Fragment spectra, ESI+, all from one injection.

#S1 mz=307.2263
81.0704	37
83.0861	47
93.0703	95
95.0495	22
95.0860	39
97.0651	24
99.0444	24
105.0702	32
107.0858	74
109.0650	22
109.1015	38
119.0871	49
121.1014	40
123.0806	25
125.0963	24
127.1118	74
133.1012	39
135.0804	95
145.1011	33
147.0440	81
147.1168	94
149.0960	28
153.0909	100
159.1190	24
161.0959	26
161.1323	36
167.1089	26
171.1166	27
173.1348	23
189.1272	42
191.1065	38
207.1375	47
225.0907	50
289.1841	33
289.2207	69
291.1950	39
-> C19H31O3+; most likely C19H30O3 as [M+H]+. No structure assigned. Eluted at 4.7 min.
Fragment ions: 81.0704 C6H9+; 83.0861 C6H11+; 93.0703 C7H9+; 95.0495 C6H7O+; 95.0860 C7H11+; 97.0651 C6H9O+; 99.0444 C5H7O2+; 105.0702 C8H9+; 107.0858 C8H11+; 109.0650 C7H9O+; 109.1015 C8H13+; 121.1014 C9H13+; 123.0806 C8H11O+; 125.0963 C8H13O+; 127.1118 C8H15O+; 133.1012 C10H13+; 135.0804 C9H11O+; 145.1011 C11H13+; 147.0440 C9H7O2+; 147.1168 C11H15+; 149.0960 C10H13O+; 153.0909 C9H13O2+; 161.0959 C11H13O+; 161.1323 C12H17+; 189.1272 C13H17O+; 191.1065 C12H15O2+; 207.1375 C13H19O2+; 291.1950 C18H27O3+ (loss of CH4)

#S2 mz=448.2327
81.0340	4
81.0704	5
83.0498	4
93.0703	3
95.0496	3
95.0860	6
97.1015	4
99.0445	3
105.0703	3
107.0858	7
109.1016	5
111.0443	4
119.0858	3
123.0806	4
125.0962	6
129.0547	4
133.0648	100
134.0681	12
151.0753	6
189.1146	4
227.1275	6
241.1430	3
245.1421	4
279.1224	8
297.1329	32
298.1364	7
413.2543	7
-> C24H34NO7+; most likely C24H30O7 as [M+NH4]+. No structure assigned. Eluted at 4.7 min.
Fragment ions: 81.0340 C5H5O+; 81.0704 C6H9+; 95.0860 C7H11+; 107.0858 C8H11+; 109.1016 C8H13+; 123.0806 C8H11O+; 125.0962 C8H13O+; 129.0547 C6H9O3+; 133.0648 C9H9O+; 151.0753 C9H11O2+; 227.1275 C12H19O4+; 279.1224 C15H19O5+; 297.1329 C15H21O6+

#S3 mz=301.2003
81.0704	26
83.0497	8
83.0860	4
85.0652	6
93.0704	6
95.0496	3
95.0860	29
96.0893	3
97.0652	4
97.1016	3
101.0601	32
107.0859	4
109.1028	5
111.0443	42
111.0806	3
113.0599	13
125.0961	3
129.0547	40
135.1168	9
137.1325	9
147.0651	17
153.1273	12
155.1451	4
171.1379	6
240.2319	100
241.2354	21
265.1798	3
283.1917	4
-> Composition C16H29O5+; not identified further. Eluted at 4.7 min.
Fragment ions: 81.0704 C6H9+; 83.0497 C5H7O+; 83.0860 C6H11+; 85.0652 C5H9O+; 93.0704 C7H9+; 95.0860 C7H11+; 101.0601 C5H9O2+; 107.0859 C8H11+; 111.0443 C6H7O2+; 113.0599 C6H9O2+; 129.0547 C6H9O3+; 135.1168 C10H15+; 137.1325 C10H17+; 147.0651 C6H11O4+; 153.1273 C10H17O+; 171.1379 C10H19O2+; 283.1917 C16H27O4+ (loss of H2O)

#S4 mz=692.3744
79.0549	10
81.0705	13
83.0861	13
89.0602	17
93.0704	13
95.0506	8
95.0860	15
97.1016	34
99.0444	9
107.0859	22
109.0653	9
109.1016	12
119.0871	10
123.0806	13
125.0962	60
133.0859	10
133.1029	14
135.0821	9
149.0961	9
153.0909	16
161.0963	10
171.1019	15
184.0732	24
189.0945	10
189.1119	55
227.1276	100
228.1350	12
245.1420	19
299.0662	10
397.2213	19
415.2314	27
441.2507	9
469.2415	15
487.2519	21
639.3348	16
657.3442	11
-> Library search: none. No confident formula. Low-mass fragments fit 171.1019 C9H15O3+, 109.1016 C8H13+, 109.0653 C7H9O+, 107.0859 C8H11+, 99.0444 C5H7O2+, 97.1016 C7H13+, 95.0860 C7H11+, 93.0704 C7H9+, 89.0602 C4H9O2+, 83.0861 C6H11+, 81.0705 C6H9+, 79.0549 C6H7+. Often a marker: 89.0602 (polyethylene glycol unit); isomers are possible. Eluted at 4.7 min.

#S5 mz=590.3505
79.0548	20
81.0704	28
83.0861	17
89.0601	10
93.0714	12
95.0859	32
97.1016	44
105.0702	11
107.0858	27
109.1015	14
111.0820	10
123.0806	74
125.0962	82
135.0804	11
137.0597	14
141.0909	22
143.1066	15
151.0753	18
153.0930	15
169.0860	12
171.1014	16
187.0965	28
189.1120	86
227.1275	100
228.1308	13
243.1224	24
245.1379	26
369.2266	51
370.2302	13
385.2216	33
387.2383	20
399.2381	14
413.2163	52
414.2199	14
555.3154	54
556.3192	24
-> Tentative composition C29H52NO11+. Eluted at 4.7 min.
Fragment ions: 79.0548 C6H7+; 81.0704 C6H9+; 83.0861 C6H11+; 89.0601 C4H9O2+; 95.0859 C7H11+; 97.1016 C7H13+; 105.0702 C8H9+; 107.0858 C8H11+; 109.1015 C8H13+; 123.0806 C8H11O+; 125.0962 C8H13O+; 135.0804 C9H11O+; 137.0597 C8H9O2+; 141.0909 C8H13O2+; 143.1066 C8H15O2+; 151.0753 C9H11O2+; 169.0860 C9H13O3+; 171.1014 C9H15O3+; 187.0965 C9H15O4+; 189.1120 C9H17O4+; 227.1275 C12H19O4+; 243.1224 C12H19O5+; 245.1379 C12H21O5+; 369.2266 C20H33O6+; 385.2216 C20H33O7+; 387.2383 C20H35O7+; 399.2381 C21H35O7+; 413.2163 C21H33O8+; 555.3154 C29H47O10+ (loss of H2O + NH3)

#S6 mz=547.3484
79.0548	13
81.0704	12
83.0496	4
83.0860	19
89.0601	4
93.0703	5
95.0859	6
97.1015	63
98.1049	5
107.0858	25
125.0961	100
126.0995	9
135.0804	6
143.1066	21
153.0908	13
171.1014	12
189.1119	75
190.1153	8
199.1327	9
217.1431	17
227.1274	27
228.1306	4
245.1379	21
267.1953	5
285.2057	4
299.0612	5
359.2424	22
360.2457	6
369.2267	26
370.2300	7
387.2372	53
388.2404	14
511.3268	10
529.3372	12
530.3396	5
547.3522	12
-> C28H51O10+; most likely C28H50O10 as [M+H]+. No structure assigned. Eluted at 4.7 min.
Fragment ions: 79.0548 C6H7+; 81.0704 C6H9+; 83.0860 C6H11+; 89.0601 C4H9O2+; 93.0703 C7H9+; 95.0859 C7H11+; 97.1015 C7H13+; 107.0858 C8H11+; 125.0961 C8H13O+; 135.0804 C9H11O+; 143.1066 C8H15O2+; 153.0908 C9H13O2+; 171.1014 C9H15O3+; 189.1119 C9H17O4+; 199.1327 C11H19O3+; 217.1431 C11H21O4+; 227.1274 C12H19O4+; 245.1379 C12H21O5+; 267.1953 C16H27O3+; 359.2424 C19H35O6+; 369.2267 C20H33O6+; 387.2372 C20H35O7+; 511.3268 C28H47O8+ (loss of 2 H2O); 529.3372 C28H49O9+ (loss of H2O); 547.3522 precursor

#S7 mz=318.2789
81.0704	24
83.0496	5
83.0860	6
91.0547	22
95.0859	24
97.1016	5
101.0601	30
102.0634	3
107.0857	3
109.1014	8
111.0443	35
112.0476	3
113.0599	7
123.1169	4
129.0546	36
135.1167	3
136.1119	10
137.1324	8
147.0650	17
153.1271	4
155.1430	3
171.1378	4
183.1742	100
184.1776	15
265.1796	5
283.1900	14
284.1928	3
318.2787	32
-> C21H36NO+; most likely C21H36NO as [M]+. No structure assigned. Eluted at 4.7 min.
Fragment ions: 81.0704 C6H9+; 83.0496 C5H7O+; 83.0860 C6H11+; 91.0547 C7H7+; 95.0859 C7H11+; 97.1016 C7H13+; 109.1014 C8H13+; 136.1119 C9H14N+; 137.1324 C10H17+; 183.1742 C12H23O+; 318.2787 precursor
Possible structures for C21H36NO [M]+ (probability): CCCCCCCCC(=O)CCC[N+](C)(C)Cc1ccccc1 (in silico) 13%; something else 87%

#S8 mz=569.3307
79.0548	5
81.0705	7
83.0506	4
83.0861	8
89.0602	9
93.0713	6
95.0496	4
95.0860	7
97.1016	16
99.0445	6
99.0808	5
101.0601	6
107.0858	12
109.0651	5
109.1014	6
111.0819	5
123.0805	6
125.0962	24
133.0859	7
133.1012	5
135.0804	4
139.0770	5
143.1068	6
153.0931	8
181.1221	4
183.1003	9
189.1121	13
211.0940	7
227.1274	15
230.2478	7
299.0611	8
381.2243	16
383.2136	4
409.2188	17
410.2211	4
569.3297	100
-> Tentative composition C28H50NaO10+. Eluted at 4.7 min.
Fragment ions: 79.0548 C6H7+; 81.0705 C6H9+; 83.0861 C6H11+; 89.0602 C4H9O2+; 95.0496 C6H7O+; 95.0860 C7H11+; 97.1016 C7H13+; 99.0445 C5H7O2+; 99.0808 C6H11O+; 101.0601 C5H9O2+; 107.0858 C8H11+; 109.0651 C7H9O+; 109.1014 C8H13+; 123.0805 C8H11O+; 125.0962 C8H13O+; 133.0859 C6H13O3+; 133.1012 C10H13+; 135.0804 C9H11O+; 143.1068 C8H15O2+; 181.1221 C11H17O2+; 183.1003 C8H16NaO3+; 189.1121 C9H17O4+; 211.0940 C9H16NaO4+; 227.1274 C12H19O4+; 381.2243 C19H34NaO6+; 409.2188 C20H34NaO7+; 569.3297 precursor

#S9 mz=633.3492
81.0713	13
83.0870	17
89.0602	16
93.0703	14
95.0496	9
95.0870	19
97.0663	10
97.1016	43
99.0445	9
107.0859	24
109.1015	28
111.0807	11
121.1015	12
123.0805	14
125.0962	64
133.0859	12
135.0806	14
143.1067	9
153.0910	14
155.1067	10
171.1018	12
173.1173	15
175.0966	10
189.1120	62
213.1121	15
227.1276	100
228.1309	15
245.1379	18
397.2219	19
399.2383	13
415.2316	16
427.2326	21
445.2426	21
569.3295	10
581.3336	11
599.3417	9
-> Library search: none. Ranked ion formulas (unconfirmed): C31H53O13+ (88% of fragment height). Low-mass fragments fit 121.1015 C9H13+, 111.0807 C7H11O+, 109.1015 C8H13+, 107.0859 C8H11+, 99.0445 C5H7O2+, 97.1016 C7H13+, 95.0496 C6H7O+, 93.0703 C7H9+, 89.0602 C4H9O2+. Often a marker: 89.0602 (polyethylene glycol unit); isomers are possible. Eluted at 4.7 min.

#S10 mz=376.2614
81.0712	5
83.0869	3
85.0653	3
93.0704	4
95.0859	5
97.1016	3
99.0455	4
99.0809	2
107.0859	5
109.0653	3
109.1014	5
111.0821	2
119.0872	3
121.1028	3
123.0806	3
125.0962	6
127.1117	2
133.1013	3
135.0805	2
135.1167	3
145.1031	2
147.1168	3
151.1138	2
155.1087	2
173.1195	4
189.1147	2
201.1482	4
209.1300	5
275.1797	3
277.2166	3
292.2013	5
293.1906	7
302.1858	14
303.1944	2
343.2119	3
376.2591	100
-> Tentatively CC(C)(C)C(=O)Nc1cc(NC(=O)C(C)(C)C)cc(NC(=O)C(C)(C)C)c1 (C21H33N3O3, [M+H]+). This scan alone may not settle the call. Eluted at 4.7 min.
Fragment ions: 85.0653 C5H9O+; 93.0704 C7H9+; 95.0859 C7H11+; 97.1016 C7H13+; 99.0809 C6H11O+; 107.0859 C8H11+; 109.0653 C7H9O+; 109.1014 C8H13+; 123.0806 C8H11O+; 125.0962 C8H13O+; 127.1117 C8H15O+; 133.1013 C10H13+; 135.0805 C9H11O+; 135.1167 C10H15+; 147.1168 C11H15+; 173.1195 C12H15N+•; 189.1147 C12H15NO+•; 201.1482 C11H21O3+; 277.2166 C18H29O2+ (loss of C3H5N3O); 292.2013 C16H26N3O2+ (loss of C5H8O); 302.1858 C17H24N3O2+ (loss of C4H10O); 376.2591 precursor
Possible structures for C21H33N3O3 [M+H]+ (probability): CC(C)(C)C(=O)Nc1cc(NC(=O)C(C)(C)C)cc(NC(=O)C(C)(C)C)c1 60%; N-[3,5-bis(2-methylbutanoylamino)phenyl]-2-methylbutanamide, CCC(C)C(=O)Nc1cc(NC(=O)C(C)CC)cc(NC(=O)C(C)CC)c1 4%; something else 36%

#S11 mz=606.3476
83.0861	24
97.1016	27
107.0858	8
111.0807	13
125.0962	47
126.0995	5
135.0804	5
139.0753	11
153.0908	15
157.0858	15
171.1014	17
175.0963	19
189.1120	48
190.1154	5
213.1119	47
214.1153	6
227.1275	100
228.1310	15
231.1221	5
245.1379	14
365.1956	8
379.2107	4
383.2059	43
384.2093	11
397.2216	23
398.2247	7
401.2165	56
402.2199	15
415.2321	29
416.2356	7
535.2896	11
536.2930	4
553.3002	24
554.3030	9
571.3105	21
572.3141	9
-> Tentative composition C29H52NO12+. Eluted at 4.8 min.
Fragment ions: 83.0861 C6H11+; 97.1016 C7H13+; 107.0858 C8H11+; 111.0807 C7H11O+; 125.0962 C8H13O+; 135.0804 C9H11O+; 139.0753 C8H11O2+; 153.0908 C9H13O2+; 157.0858 C8H13O3+; 171.1014 C9H15O3+; 175.0963 C8H15O4+; 189.1120 C9H17O4+; 213.1119 C11H17O4+; 227.1275 C12H19O4+; 231.1221 C11H19O5+; 245.1379 C12H21O5+; 383.2059 C20H31O7+; 397.2216 C21H33O7+; 401.2165 C20H33O8+; 415.2321 C21H35O8+; 535.2896 C29H43O9+ (loss of H9NO3); 553.3002 C29H45O10+ (loss of 2 H2O + NH3); 571.3105 C29H47O11+ (loss of H2O + NH3)

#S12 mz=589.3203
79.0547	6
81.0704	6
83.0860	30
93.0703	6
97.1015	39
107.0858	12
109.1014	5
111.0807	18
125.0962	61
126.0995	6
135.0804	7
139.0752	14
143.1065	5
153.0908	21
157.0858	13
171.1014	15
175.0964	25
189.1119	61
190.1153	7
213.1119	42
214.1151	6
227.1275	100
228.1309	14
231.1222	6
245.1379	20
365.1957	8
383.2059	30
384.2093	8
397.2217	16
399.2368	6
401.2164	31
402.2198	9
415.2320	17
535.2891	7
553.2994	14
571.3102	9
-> Tentative composition C29H49O12+. Eluted at 4.8 min.
Fragment ions: 79.0547 C6H7+; 81.0704 C6H9+; 83.0860 C6H11+; 93.0703 C7H9+; 97.1015 C7H13+; 107.0858 C8H11+; 109.1014 C8H13+; 111.0807 C7H11O+; 125.0962 C8H13O+; 135.0804 C9H11O+; 139.0752 C8H11O2+; 143.1065 C8H15O2+; 153.0908 C9H13O2+; 157.0858 C8H13O3+; 171.1014 C9H15O3+; 175.0964 C8H15O4+; 189.1119 C9H17O4+; 213.1119 C11H17O4+; 227.1275 C12H19O4+; 231.1222 C11H19O5+; 245.1379 C12H21O5+; 365.1957 C20H29O6+; 383.2059 C20H31O7+; 397.2217 C21H33O7+; 399.2368 C21H35O7+; 401.2164 C20H33O8+; 415.2320 C21H35O8+; 535.2891 C29H43O9+ (loss of 3 H2O); 553.2994 C29H45O10+ (loss of 2 H2O); 571.3102 C29H47O11+ (loss of H2O)

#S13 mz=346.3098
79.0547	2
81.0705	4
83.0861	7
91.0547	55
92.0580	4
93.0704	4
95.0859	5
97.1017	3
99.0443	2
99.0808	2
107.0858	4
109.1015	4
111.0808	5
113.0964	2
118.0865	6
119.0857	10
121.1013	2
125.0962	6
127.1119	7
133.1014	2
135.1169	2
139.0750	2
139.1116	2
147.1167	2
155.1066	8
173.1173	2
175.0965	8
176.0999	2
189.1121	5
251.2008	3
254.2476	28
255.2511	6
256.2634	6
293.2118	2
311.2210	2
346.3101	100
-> C23H40NO+; most likely C23H40NO as [M]+. No structure assigned. Eluted at 4.8 min.
Fragment ions: 81.0705 C6H9+; 83.0861 C6H11+; 91.0547 C7H7+; 93.0704 C7H9+; 95.0859 C7H11+; 97.1017 C7H13+; 107.0858 C8H11+; 109.1015 C8H13+; 111.0808 C7H11O+; 119.0857 C9H11+; 121.1013 C9H13+; 125.0962 C8H13O+; 127.1119 C8H15O+; 133.1014 C10H13+; 139.1116 C9H15O+; 254.2476 C16H32NO+ (loss of C7H8); 256.2634 C16H34NO+ (loss of C7H6); 346.3101 precursor
Possible structures for C23H40NO [M]+ (probability): CC(=O)CCCCCCCCCCCC[N+](C)(C)Cc1ccccc1 25%; something else 75%

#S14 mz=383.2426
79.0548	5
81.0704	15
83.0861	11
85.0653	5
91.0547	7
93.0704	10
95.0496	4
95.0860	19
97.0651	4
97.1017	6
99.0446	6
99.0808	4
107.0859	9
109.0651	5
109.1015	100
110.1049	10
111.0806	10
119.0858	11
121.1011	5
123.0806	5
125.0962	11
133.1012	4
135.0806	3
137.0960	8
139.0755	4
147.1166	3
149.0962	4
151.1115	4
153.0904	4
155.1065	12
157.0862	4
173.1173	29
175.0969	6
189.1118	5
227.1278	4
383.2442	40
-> Tentative composition C21H35O6+. Eluted at 4.8 min.
Fragment ions: 79.0548 C6H7+; 81.0704 C6H9+; 83.0861 C6H11+; 85.0653 C5H9O+; 91.0547 C7H7+; 93.0704 C7H9+; 95.0860 C7H11+; 97.0651 C6H9O+; 97.1017 C7H13+; 99.0446 C5H7O2+; 107.0859 C8H11+; 109.0651 C7H9O+; 109.1015 C8H13+; 111.0806 C7H11O+; 119.0858 C9H11+; 121.1011 C9H13+; 123.0806 C8H11O+; 125.0962 C8H13O+; 133.1012 C10H13+; 137.0960 C9H13O+; 151.1115 C10H15O+; 155.1065 C9H15O2+; 157.0862 C8H13O3+; 173.1173 C9H17O3+; 175.0969 C8H15O4+; 189.1118 C9H17O4+; 383.2442 precursor

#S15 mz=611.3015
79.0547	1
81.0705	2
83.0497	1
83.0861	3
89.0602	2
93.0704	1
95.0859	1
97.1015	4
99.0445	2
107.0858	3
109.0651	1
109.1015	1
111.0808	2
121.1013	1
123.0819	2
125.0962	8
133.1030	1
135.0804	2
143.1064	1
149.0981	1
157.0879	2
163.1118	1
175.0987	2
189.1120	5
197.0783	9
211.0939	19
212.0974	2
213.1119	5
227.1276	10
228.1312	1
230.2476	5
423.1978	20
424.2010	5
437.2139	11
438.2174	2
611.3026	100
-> Tentative composition C29H48NaO12+. Eluted at 4.8 min.
Fragment ions: 79.0547 C6H7+; 81.0705 C6H9+; 83.0497 C5H7O+; 83.0861 C6H11+; 89.0602 C4H9O2+; 93.0704 C7H9+; 95.0859 C7H11+; 97.1015 C7H13+; 99.0445 C5H7O2+; 107.0858 C8H11+; 109.0651 C7H9O+; 109.1015 C8H13+; 111.0808 C7H11O+; 121.1013 C9H13+; 125.0962 C8H13O+; 135.0804 C9H11O+; 143.1064 C8H15O2+; 163.1118 C11H15O+; 189.1120 C9H17O4+; 197.0783 C8H14NaO4+; 211.0939 C9H16NaO4+; 213.1119 C11H17O4+; 227.1276 C12H19O4+; 423.1978 C20H32NaO8+; 437.2139 C21H34NaO8+; 611.3026 precursor

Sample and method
Listed for the study as a whole: Homo sapiens, environmental samples
Mass spectrometer: Orbitrap (Q-Exactive)
Study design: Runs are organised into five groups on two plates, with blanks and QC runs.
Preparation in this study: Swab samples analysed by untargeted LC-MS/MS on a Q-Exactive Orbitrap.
Material: swab
Accession: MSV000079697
